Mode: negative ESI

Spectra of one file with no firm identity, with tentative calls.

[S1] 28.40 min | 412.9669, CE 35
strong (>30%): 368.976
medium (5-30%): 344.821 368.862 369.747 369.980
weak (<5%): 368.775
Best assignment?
Likely inorganic or metal-containing ion.

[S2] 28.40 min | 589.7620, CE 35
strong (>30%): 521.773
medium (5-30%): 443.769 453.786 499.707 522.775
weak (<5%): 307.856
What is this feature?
Likely inorganic or metal-containing ion.

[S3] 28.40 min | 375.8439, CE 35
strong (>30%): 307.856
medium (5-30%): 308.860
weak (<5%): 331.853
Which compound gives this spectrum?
Likely inorganic or metal-containing ion.

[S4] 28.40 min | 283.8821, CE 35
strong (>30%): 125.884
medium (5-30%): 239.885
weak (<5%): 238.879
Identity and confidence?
Likely inorganic or metal-containing ion.

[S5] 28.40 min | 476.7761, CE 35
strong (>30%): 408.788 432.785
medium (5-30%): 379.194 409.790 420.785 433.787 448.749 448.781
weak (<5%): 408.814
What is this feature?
Likely inorganic or metal-containing ion.

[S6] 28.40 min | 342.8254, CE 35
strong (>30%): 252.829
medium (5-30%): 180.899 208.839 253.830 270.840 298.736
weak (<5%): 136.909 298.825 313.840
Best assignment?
Likely inorganic or metal-containing ion.

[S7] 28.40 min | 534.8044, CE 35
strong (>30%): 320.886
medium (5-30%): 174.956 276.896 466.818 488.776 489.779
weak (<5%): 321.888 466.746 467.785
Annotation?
Likely inorganic or metal-containing ion.

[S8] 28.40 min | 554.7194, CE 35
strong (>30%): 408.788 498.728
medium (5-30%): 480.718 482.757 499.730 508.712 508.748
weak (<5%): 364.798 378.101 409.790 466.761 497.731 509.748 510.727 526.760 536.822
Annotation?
Likely inorganic or metal-containing ion.
